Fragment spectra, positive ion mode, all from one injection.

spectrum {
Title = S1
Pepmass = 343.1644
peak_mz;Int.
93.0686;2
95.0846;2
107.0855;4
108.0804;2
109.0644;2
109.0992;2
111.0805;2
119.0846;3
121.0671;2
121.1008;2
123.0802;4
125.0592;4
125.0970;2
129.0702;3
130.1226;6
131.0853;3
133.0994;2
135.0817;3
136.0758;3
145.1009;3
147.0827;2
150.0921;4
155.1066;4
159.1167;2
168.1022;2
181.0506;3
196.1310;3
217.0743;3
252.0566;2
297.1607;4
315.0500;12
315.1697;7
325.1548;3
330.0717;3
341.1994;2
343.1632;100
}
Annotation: Ion formula probably C17H24N2NaO4+. This scan alone may not settle the call. Estimated probability 0.75. RT = 4.5 min.
Assigned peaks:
343.1632 C17H24N2NaO4+ precursor
325.1548 C17H22N2NaO3+ loss of H2O
315.1697 C16H24N2NaO3+ loss of CO
297.1607 C16H22N2NaO2+ loss of CH2O2
196.1310 C9H19NNaO2+
181.0506 C9H9O4+
168.1022 C9H14NO2+
150.0921 C9H12NO+
147.0827 C10H11O+
136.0758 C8H10NO+
135.0817 C9H11O+
130.1226 C7H16NO+
129.0702 C10H9+
125.0970 C8H13O+
121.0671 C8H9O+
111.0805 C7H11O+
107.0855 C8H11+

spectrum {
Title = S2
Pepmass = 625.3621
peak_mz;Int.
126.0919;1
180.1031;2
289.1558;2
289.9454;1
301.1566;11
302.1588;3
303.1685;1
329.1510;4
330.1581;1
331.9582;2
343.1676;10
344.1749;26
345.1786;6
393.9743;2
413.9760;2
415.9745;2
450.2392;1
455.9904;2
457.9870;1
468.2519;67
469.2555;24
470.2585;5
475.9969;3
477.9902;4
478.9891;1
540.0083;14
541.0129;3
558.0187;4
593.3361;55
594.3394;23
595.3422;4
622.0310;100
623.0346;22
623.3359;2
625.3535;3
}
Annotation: Likely formula C34H48N4O7 ([M+H]+, ion C34H49N4O7+). Class: Tetrapyrroles and derivatives. Estimated probability 0.93. RT = 4.7 min.
Assigned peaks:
593.3361 C33H45N4O6+ loss of CH4O

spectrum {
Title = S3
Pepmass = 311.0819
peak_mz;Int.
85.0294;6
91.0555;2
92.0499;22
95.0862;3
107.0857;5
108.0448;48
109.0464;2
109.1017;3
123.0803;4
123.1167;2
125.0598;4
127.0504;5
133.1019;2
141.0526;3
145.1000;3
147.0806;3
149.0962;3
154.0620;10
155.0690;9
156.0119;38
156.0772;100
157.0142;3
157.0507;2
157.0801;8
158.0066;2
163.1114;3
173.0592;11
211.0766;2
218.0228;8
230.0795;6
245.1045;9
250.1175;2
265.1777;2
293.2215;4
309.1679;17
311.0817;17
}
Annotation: Likely Sulfadimethoxine, COc1cc(NS(=O)(=O)c2ccc(N)cc2)nc(OC)n1 (C12H14N4O4S, [M+H]+). Class: Benzene and substituted derivatives. Estimated probability 0.76. RT = 4.5 min.
Chance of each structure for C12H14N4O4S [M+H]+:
Sulfadimethoxine, COc1cc(NS(=O)(=O)c2ccc(N)cc2)nc(OC)n1, p=76%
sulphamoprine, COc1cc(OC)nc(NS(=O)(=O)c2ccc(N)cc2)n1, p=9%
Sulfadoxine, COc1ncnc(NS(=O)(=O)c2ccc(N)cc2)c1OC, p=5%
none of these, p=10%
Assigned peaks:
311.0817 C12H15N4O4S+ precursor
245.1045 C12H13N4O2+ loss of H2O2S
156.0772 C6H10N3O2+ (*Nc1cc(OC)nc(OC)n1)
156.0119 C6H6NO2S+ (*S(=O)(=O)c1ccc(N)cc1)
154.0620 C6H8N3O2+ (*Nc1cc(OC)nc(OC)n1)
127.0504 C5H7N2O2+
108.0448 C6H6NO+
107.0857 C8H11+
92.0499 C6H6N+ (*c1ccc(N)cc1)
85.0294 C4H5O2+

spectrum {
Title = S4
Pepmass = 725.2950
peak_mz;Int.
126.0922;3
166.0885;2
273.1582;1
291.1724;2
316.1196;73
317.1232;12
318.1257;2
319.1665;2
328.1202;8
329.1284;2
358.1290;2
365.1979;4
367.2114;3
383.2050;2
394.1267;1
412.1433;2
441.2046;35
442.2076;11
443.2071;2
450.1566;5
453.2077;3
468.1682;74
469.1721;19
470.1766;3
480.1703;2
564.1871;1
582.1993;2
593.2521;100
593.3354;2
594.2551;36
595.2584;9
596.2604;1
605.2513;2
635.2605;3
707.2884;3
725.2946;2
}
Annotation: Ion formula probably C37H45N2O13+. Estimated probability 0.65. RT = 4.7 min.
Assigned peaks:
725.2946 C37H45N2O13+ precursor
593.2521 C32H37N2O9+
450.1566 C25H24NO7+
365.1979 C20H29O6+
328.1202 C18H18NO5+
316.1196 C17H18NO5+

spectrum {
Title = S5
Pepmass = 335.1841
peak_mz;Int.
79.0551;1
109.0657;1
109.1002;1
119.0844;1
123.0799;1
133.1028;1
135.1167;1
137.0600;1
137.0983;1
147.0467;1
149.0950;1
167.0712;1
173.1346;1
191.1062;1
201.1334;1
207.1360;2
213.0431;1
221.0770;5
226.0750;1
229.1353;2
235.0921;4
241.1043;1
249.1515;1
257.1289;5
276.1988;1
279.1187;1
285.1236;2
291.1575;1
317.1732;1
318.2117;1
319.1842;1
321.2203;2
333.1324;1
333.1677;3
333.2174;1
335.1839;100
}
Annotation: Ion formula probably C17H28NaO5+. This scan alone may not settle the call. RT = 4.4 min

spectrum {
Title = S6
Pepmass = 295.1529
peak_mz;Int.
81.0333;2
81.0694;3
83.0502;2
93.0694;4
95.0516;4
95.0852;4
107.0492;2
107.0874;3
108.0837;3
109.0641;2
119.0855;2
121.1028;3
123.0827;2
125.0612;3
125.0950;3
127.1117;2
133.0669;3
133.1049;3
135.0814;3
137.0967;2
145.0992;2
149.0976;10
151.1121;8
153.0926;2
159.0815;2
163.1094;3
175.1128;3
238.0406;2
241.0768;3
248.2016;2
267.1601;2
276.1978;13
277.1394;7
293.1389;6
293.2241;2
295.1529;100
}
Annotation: Mass differences fit H2O to 277.1394, C5H8O4 to 163.1094. Low-mass fragments fit 123.0827 C8H11O+, 121.1028 C9H13+, 107.0874 C8H11+. No confident formula. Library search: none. RT = 4.6 min

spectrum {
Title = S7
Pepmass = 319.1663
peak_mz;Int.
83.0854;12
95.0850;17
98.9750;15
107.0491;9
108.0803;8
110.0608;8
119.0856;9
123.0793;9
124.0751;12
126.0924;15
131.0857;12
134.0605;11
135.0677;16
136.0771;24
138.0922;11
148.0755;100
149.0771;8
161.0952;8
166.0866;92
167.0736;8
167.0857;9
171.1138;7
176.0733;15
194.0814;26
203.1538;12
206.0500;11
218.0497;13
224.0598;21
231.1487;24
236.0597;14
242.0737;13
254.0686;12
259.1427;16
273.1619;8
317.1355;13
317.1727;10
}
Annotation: Ion formula probably C17H23N2O4+. This scan alone may not settle the call. Estimated probability 0.67. RT = 4.7 min.
Assigned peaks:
273.1619 C16H21N2O2+ loss of CH2O2
259.1427 C15H19N2O2+ loss of C2H4O2
231.1487 C14H19N2O+ loss of C3H4O3
203.1538 C13H19N2+
194.0814 C10H12NO3+
176.0733 C10H10NO2+
171.1138 C8H15N2O2+
167.0857 C13H11+
166.0866 C9H12NO2+
161.0952 C11H13O+
148.0755 C9H10NO+
138.0922 C8H12NO+
136.0771 C8H10NO+
134.0605 C8H8NO+
131.0857 C10H11+
126.0924 C7H12NO+
124.0751 C7H10NO+
123.0793 C8H11O+
119.0856 C9H11+
110.0608 C6H8NO+
108.0803 C7H10N+
107.0491 C7H7O+
95.0850 C7H11+
83.0854 C6H11+

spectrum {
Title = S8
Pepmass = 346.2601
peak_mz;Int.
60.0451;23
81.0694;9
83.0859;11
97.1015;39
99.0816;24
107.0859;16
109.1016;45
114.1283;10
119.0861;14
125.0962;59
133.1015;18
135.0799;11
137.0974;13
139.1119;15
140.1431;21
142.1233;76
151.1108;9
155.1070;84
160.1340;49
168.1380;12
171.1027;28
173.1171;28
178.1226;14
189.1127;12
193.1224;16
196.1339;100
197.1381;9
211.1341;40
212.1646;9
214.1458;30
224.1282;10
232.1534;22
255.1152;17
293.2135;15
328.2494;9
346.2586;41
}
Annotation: Likely formula C18H35NO5 ([M+H]+, ion C18H36NO5+). Estimated probability 0.83. RT = 4.6 min.
Assigned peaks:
346.2586 C18H36NO5+ precursor
328.2494 C18H34NO4+ loss of H2O
293.2135 C18H29O3+ loss of 2 H2O + NH3
232.1534 C11H22NO4+
214.1458 C11H20NO3+
212.1646 C12H22NO2+
189.1127 C9H17O4+
178.1226 C11H16NO+
173.1171 C9H17O3+
171.1027 C9H15O3+
168.1380 C10H18NO+
160.1340 C8H18NO2+
155.1070 C9H15O2+
151.1108 C10H15O+
142.1233 C8H16NO+
140.1431 C9H18N+
139.1119 C9H15O+
137.0974 C9H13O+
135.0799 C9H11O+
133.1015 C10H13+
125.0962 C8H13O+
119.0861 C9H11+
114.1283 C7H16N+
109.1016 C8H13+
107.0859 C8H11+
99.0816 C6H11O+
97.1015 C7H13+
83.0859 C6H11+
81.0694 C6H9+
60.0451 C2H6NO+

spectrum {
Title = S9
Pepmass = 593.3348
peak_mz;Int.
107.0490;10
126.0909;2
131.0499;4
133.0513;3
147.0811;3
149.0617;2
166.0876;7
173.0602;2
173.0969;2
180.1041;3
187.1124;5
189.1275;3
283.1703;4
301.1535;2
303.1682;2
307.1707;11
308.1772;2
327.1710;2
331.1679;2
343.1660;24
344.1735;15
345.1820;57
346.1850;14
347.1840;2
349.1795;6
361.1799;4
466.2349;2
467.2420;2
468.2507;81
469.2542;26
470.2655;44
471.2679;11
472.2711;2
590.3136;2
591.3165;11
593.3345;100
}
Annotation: Tentatively Urobilinogen, CCC1=C(C)C(Cc2[nH]c(Cc3[nH]c(CC4NC(=O)C(C)=C4CC)c(C)c3CCC(=O)O)c(CCC(=O)O)c2C)NC1=O (C33H44N4O6, [M+H]+). Class: Tetrapyrroles and derivatives. Estimated probability 0.57. RT = 4.6 min.
Chance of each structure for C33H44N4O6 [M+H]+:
Urobilinogen, CCC1=C(C)C(Cc2[nH]c(Cc3[nH]c(CC4NC(=O)C(C)=C4CC)c(C)c3CCC(=O)O)c(CCC(=O)O)c2C)NC1=O, p=57%
CCC=C(C)C(Cc1[nH]c(C=C2N=C(CC3NC(=O)C(C)=C3CC)C(C)=C2CCC(=O)O)c(CCC(=O)O)c1C)NC=O, p=4%
CCC1=C(C)C(Cc2[nH]c(Cc3[nH]c(CC4NC(=O)C(CC)=C4C)c(C)c3CCC(=O)O)c(CCC(=O)O)c2C)NC1=O, p=4%
none of these, p=35%
Assigned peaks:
593.3345 C33H45N4O6+ precursor
307.1707 C21H23O2+
283.1703 C19H23O2+
187.1124 C13H15O+
166.0876 C9H12NO2+
147.0811 C10H11O+
131.0499 C9H7O+
107.0490 C7H7O+

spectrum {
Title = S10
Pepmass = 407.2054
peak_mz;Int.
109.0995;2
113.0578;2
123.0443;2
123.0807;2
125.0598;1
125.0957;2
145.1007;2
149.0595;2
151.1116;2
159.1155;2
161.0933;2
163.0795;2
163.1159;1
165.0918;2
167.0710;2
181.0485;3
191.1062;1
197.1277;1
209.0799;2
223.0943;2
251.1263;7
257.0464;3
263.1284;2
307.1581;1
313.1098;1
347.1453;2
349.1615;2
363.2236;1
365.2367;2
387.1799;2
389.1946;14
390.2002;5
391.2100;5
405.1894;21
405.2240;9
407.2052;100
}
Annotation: Ion formula probably C20H32NaO7+. This scan alone may not settle the call. RT = 4.4 min

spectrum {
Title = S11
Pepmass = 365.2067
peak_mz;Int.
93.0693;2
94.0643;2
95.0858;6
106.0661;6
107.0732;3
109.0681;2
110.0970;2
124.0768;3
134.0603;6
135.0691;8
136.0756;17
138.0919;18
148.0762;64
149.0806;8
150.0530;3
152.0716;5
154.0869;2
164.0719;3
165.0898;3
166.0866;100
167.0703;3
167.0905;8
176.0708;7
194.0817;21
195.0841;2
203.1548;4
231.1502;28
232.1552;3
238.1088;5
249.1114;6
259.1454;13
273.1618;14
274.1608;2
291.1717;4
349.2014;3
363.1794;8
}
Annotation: Ion formula probably C19H29N2O5+. Estimated probability 0.75. RT = 4.7 min.
Assigned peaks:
291.1717 C16H23N2O3+ loss of C3H6O2
273.1618 C16H21N2O2+ loss of C3H8O3
259.1454 C15H19N2O2+
249.1114 C14H17O4+
238.1088 C12H16NO4+
231.1502 C14H19N2O+
194.0817 C10H12NO3+
176.0708 C10H10NO2+
166.0866 C9H12NO2+
152.0716 C8H10NO2+
148.0762 C9H10NO+
138.0919 C8H12NO+
136.0756 C8H10NO+
134.0603 C8H8NO+
106.0661 C7H8N+
95.0858 C7H11+

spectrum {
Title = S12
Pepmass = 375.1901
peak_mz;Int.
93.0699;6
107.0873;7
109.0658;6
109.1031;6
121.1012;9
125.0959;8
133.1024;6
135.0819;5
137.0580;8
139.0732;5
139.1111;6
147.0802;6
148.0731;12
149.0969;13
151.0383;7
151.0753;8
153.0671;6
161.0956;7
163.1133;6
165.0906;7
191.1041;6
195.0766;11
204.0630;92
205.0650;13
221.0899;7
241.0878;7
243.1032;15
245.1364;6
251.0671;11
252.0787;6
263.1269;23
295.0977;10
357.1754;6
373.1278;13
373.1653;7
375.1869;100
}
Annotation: Ion formula probably C18H28N2NaO5+. This ion alone may not settle the call. Estimated probability 0.62. RT = 4.6 min.
Assigned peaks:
375.1869 C18H28N2NaO5+ precursor
243.1032 C15H15O3+
241.0878 C15H13O3+
221.0899 C9H14N2NaO3+
204.0630 C9H11NNaO3+
163.1133 C11H15O+
149.0969 C10H13O+
148.0731 C7H11NNaO+
135.0819 C9H11O+
133.1024 C10H13+
121.1012 C9H13+
109.1031 C8H13+
109.0658 C7H9O+
107.0873 C8H11+
93.0699 C7H9+

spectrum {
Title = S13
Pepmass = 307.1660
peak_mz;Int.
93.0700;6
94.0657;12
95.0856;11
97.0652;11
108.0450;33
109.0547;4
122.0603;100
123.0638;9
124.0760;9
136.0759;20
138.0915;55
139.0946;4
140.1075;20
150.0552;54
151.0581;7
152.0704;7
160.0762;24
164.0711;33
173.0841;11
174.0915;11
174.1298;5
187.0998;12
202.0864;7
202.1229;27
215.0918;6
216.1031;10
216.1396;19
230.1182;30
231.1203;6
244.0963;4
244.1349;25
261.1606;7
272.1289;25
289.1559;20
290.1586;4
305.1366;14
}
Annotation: Likely formula C16H22N2O4 ([M+H]+, ion C16H23N2O4+). Estimated probability 0.90. RT = 4.4 min.
Assigned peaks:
289.1559 C16H21N2O3+ loss of H2O
272.1289 C16H18NO3+ loss of H2O + NH3
261.1606 C15H21N2O2+ loss of CH2O2
244.1349 C15H18NO2+ loss of CH5NO2
244.0963 C14H14NO3+ loss of C2H9NO
230.1182 C14H16NO2+ loss of C2H7NO2
216.1396 C14H18NO+ loss of C2H5NO3
216.1031 C13H14NO2+ loss of C3H9NO2
202.1229 C13H16NO+
202.0864 C12H12NO2+
174.1298 C12H16N+
174.0915 C11H12NO+
164.0711 C9H10NO2+
160.0762 C10H10NO+
152.0704 C8H10NO2+
150.0552 C8H8NO2+
140.1075 C8H14NO+
138.0915 C8H12NO+
136.0759 C8H10NO+
124.0760 C7H10NO+
122.0603 C7H8NO+
108.0450 C6H6NO+
97.0652 C6H9O+
95.0856 C7H11+
94.0657 C6H8N+
93.0700 C7H9+

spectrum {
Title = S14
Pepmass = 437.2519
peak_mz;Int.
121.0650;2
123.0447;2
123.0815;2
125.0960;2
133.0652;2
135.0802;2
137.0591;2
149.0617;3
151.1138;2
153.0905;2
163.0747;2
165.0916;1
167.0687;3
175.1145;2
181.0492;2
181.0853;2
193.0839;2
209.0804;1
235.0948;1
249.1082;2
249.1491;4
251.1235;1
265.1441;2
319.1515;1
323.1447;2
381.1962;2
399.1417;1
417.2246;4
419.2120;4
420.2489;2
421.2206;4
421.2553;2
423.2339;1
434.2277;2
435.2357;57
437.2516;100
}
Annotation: Ion formula probably C22H38NaO7+. This scan alone may not settle the call. RT = 4.5 min

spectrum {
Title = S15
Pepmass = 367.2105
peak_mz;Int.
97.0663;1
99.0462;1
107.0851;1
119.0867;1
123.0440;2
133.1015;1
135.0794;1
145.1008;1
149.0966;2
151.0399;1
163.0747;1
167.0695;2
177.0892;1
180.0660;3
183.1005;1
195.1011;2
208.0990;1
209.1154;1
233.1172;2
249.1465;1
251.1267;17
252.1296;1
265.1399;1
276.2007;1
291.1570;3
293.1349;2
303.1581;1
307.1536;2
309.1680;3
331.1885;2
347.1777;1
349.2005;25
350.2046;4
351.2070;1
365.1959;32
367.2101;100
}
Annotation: Ion formula probably C18H32NaO6+. Estimated probability 0.66. RT = 4.4 min.
Chance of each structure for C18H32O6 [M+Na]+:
delta14-9-PhytoF, CCC(O)C=CC(O)C1CC(O)C(CCCCCCCC(=O)O)O1, p=6%
delta10-13-PhytoF, CCC1OC(C(O)C=CC(O)CCCCCCCC(=O)O)CC1O, p=4%
none of these, p=90%
Assigned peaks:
367.2101 C18H32NaO6+ precursor
349.2005 C18H30NaO5+ loss of H2O
307.1536 C15H24NaO5+ loss of C3H8O
293.1349 C14H22NaO5+ loss of C4H10O
251.1267 C12H20NaO4+
249.1465 C13H22NaO3+
233.1172 C12H18NaO3+
151.0399 C8H7O3+
149.0966 C10H13O+
99.0462 C5H7O2+

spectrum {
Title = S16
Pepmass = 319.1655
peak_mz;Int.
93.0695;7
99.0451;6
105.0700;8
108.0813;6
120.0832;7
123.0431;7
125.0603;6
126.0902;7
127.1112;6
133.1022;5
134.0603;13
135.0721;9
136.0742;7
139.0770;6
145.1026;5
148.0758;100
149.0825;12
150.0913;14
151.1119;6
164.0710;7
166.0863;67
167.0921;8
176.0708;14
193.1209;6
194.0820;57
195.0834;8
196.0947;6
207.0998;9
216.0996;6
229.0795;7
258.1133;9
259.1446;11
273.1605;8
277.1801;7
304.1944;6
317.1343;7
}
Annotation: Likely formula C17H22N2O4 ([M+H]+, ion C17H23N2O4+). Estimated probability 0.83. RT = 4.4 min.
Assigned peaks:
273.1605 C16H21N2O2+ loss of CH2O2
259.1446 C15H19N2O2+ loss of C2H4O2
258.1133 C15H16NO3+ loss of C2H7NO
194.0820 C10H12NO3+
176.0708 C10H10NO2+
166.0863 C9H12NO2+
164.0710 C9H10NO2+
151.1119 C10H15O+
150.0913 C9H12NO+
149.0825 C6H13O4+
148.0758 C9H10NO+
145.1026 C11H13+
139.0770 C8H11O2+
134.0603 C8H8NO+
133.1022 C10H13+
127.1112 C8H15O+
126.0902 C7H12NO+
125.0603 C7H9O2+
123.0431 C7H7O2+
120.0832 C8H10N+
108.0813 C7H10N+
105.0700 C8H9+
99.0451 C5H7O2+
93.0695 C7H9+

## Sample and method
Sample origin: Homo sapiens
MS platform: maXis
Study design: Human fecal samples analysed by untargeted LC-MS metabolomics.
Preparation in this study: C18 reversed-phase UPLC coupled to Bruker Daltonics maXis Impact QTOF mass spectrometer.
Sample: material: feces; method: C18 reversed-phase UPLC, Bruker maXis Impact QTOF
Project: ONR - Human- QTOF
Tags: human, fecal
